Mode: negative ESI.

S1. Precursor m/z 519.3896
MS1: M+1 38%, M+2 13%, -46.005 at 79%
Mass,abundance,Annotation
112.9866,30,
126.9034,28,
473.3866,100,C27H53O6- (loss of CH2O2)
474.3832,16,
ID: Best ion formula, uncertain: C28H55O8-. Estimated probability 0.60. RT 9.5 min.

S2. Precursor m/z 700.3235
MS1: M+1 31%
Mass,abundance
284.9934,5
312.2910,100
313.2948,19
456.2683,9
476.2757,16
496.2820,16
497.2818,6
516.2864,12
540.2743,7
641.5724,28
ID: Ranked ion formulas (unconfirmed): C40H47FN3O5S- (88% of fragment height). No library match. RT 9.9 min.

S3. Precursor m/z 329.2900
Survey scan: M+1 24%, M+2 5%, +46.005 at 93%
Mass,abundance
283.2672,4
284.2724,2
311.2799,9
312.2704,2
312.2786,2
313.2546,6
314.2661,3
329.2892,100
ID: Best ion formula, uncertain: C20H41OS-. A better scan would help confirm this. RT 10.2 min.

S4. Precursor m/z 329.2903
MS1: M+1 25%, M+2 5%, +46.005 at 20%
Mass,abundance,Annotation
282.2509,4,
311.2780,9,C20H39S- (loss of H2O)
312.2831,5,
313.2578,9,C19H37OS- (loss of CH4)
329.2890,100,precursor
ID: Best ion formula, uncertain: C20H41OS-. A better scan would help confirm this. Estimated probability 0.68. RT 9.1 min.

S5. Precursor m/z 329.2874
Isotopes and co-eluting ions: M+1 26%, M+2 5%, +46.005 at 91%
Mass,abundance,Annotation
283.2665,10,
311.2779,10,C20H39S- (loss of H2O)
312.2774,4,
313.2580,10,C19H37OS- (loss of CH4)
329.2889,100,precursor
ID: Best ion formula, uncertain: C20H41OS-. A better scan would help confirm this. Estimated probability 0.70. RT 10.2 min.

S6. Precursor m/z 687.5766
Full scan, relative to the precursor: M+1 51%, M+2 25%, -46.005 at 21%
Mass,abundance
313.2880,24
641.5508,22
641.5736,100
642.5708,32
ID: Likely inorganic or metal-containing ion. Estimated probability 0.80. RT 9.7 min.

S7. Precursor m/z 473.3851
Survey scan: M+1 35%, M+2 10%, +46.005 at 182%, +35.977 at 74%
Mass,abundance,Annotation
219.0868,22,C9H15O6-
387.2765,8,C21H39O6- (loss of C6H14)
457.3531,8,C26H49O6- (loss of CH4)
473.3874,100,precursor
ID: Best ion formula, uncertain: C27H53O6-. Another ion of the same compound would help confirm this. Estimated probability 0.55. RT 10.1 min.

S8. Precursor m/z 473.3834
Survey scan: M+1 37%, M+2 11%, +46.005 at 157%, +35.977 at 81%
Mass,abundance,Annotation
387.2756,9,C21H39O6- (loss of C6H14)
457.3431,12,
457.3525,11,C26H49O6- (loss of CH4)
473.3854,100,precursor
ID: Best ion formula, uncertain: C27H53O6-. Another ion of the same compound would help confirm this. Estimated probability 0.61. RT 9.7 min.

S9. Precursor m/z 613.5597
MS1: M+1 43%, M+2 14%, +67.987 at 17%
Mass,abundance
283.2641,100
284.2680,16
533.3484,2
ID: Ranked ion formulas (unconfirmed): C38H77O3S- (45% of fragment height). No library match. RT 9.9 min.

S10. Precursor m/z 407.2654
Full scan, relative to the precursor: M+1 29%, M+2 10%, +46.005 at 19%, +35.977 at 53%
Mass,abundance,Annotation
152.9670,4,C2HO8-
389.2544,100,C20H37O7- (loss of H2O)
390.2582,32,
391.2505,10,
407.2657,34,precursor
ID: The ion is C20H39O8-. A better scan would help confirm this. Estimated probability 0.91. RT 9.1 min.

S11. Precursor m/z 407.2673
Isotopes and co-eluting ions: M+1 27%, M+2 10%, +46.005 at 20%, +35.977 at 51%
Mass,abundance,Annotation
152.9697,8,
389.2554,100,C20H37O7- (loss of H2O)
390.2583,34,
391.2577,9,
407.2652,34,precursor
ID: The ion is C20H39O8-. A better scan would help confirm this. Estimated probability 0.91. RT 9.1 min.

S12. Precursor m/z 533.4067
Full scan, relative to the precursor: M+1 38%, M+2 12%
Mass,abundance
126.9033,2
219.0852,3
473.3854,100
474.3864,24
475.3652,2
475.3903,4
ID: Precursor loses C2H4O2 to 473.3854. Ranked ion formulas (unconfirmed): C29H57O8- (53% of fragment height). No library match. RT 10.2 min.

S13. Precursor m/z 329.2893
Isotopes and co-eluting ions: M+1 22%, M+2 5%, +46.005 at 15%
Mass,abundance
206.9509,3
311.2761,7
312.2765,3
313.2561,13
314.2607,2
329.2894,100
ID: Best ion formula, uncertain: C20H41OS-. A better scan would help confirm this. RT 9.1 min.

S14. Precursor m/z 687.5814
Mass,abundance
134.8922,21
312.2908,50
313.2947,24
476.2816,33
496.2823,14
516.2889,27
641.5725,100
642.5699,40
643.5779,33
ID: Best ion formula, uncertain: C40H79O8-. A better scan would help confirm this. Much of the strong signal is not assigned to this ion. The spectrum may be mixed. RT 10.1 min.

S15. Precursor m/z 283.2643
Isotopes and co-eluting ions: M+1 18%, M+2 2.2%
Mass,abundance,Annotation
143.9492,1,
265.2539,2,C18H33O- (loss of H2O)
283.2642,100,precursor
ID: Likely formula C18H36O2 ([M-H]-, ion C18H35O2-). Class: Fatty Acyls. A better scan would help confirm this. Estimated probability 0.78. RT 9.9 min.

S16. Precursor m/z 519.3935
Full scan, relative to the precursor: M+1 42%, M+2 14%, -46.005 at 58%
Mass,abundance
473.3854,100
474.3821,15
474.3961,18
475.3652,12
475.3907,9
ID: Best ion formula, uncertain: C34H51N2O2-. A better scan would help confirm this. RT 9.8 min.

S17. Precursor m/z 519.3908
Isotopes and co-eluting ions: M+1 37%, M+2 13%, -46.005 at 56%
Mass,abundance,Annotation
387.2672,9,
473.3858,100,C27H53O6- (loss of CH2O2)
474.3909,33,
475.3820,11,
ID: Best ion formula, uncertain: C28H55O8-. Estimated probability 0.72. RT 10.1 min.

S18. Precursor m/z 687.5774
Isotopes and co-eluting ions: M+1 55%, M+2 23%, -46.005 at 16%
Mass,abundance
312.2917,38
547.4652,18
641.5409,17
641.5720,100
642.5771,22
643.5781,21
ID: Likely inorganic or metal-containing ion. Estimated probability 0.80. RT 10.2 min.

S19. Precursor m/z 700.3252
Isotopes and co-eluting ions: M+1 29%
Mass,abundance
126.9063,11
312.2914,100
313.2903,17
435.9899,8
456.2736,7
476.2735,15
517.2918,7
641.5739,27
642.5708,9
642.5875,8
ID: Ranked ion formulas (unconfirmed): C39H46N3O9- (58% of fragment height). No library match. RT 9.1 min.

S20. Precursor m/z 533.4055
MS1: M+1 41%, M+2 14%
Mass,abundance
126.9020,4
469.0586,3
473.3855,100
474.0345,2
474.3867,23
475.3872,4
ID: Precursor loses C2H4O2 to 473.3855. Ranked ion formulas (unconfirmed): C29H57O8- (45% of fragment height). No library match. RT 10.1 min.

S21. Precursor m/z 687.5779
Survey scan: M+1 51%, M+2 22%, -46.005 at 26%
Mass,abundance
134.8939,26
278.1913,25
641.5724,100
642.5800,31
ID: Likely inorganic or metal-containing ion. Estimated probability 0.80. RT 9.6 min.

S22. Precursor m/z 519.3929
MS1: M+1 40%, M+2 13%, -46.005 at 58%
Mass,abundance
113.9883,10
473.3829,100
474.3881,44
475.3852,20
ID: The ion is C28H55O8-. A better scan would help confirm this. RT 10.0 min.

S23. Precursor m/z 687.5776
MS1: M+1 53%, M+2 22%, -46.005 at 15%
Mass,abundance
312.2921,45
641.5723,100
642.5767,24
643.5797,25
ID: Likely inorganic or metal-containing ion. Estimated probability 0.80. RT 10.1 min.

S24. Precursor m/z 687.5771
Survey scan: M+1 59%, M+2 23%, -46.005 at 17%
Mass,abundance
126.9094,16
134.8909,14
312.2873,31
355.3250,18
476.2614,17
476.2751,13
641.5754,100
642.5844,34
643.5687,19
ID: Best ion formula, uncertain: C40H79O8-. A better scan would help confirm this. RT 10.1 min.

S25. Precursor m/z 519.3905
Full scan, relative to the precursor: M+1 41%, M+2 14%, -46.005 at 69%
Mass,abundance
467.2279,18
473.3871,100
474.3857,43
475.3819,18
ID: Best ion formula, uncertain: C28H55O8-. A better scan would help confirm this. RT 9.6 min.

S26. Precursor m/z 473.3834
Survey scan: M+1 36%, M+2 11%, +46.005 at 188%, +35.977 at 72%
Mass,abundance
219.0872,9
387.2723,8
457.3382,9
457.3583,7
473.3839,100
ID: Best ion formula, uncertain: C27H53O6-. Another ion of the same compound would help confirm this. RT 10.2 min.

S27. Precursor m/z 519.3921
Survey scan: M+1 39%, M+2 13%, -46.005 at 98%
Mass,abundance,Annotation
465.2570,45,
467.2295,48,
473.3843,100,C27H53O6- (loss of CH2O2)
474.3945,73,
ID: Best ion formula, uncertain: C28H55O8-. Estimated probability 0.67. RT 9.3 min.

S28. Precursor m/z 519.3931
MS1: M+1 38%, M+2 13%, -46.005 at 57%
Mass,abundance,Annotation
126.9045,13,
161.1011,6,
473.3853,100,C27H53O6- (loss of CH2O2)
474.3878,35,
475.3837,10,
ID: The ion is C28H55O8-. A better scan would help confirm this. Estimated probability 0.92. RT 10.0 min.

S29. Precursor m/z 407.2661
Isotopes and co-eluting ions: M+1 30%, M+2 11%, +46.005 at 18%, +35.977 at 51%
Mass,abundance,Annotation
389.2552,100,C20H37O7- (loss of H2O)
390.2577,40,
391.2566,4,
407.2651,29,precursor
ID: The ion is C20H39O8-. A better scan would help confirm this. Estimated probability 0.91. RT 9.1 min.

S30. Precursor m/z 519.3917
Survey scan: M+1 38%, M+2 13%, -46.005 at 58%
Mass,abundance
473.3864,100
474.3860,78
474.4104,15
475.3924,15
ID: The ion is C28H55O8-. A better scan would help confirm this. Much of the strong signal is not assigned to this ion. RT 9.8 min.

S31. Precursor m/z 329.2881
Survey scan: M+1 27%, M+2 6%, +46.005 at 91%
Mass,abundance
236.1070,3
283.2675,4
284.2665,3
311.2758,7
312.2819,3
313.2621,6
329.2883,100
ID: Best ion formula, uncertain: C20H41OS-. A better scan would help confirm this. RT 10.1 min.

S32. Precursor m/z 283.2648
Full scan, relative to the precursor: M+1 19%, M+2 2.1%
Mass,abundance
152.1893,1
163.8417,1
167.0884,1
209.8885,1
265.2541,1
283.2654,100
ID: The ion is C18H35O2-. RT 10.0 min.

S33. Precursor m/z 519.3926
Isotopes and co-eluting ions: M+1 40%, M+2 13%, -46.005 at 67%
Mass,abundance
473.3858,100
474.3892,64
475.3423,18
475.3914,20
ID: The ion is C28H55O8-. A better scan would help confirm this. RT 9.7 min.

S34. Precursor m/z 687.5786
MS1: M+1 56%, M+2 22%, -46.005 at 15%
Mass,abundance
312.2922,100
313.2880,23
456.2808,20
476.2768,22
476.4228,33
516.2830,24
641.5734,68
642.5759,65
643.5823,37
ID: Best ion formula, uncertain: C40H79O8-. A better scan would help confirm this. Much of the strong signal is not assigned to this ion. RT 10.1 min.

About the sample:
Instrument: Bruker timsTOF
Sample: run type: blank
Dataset: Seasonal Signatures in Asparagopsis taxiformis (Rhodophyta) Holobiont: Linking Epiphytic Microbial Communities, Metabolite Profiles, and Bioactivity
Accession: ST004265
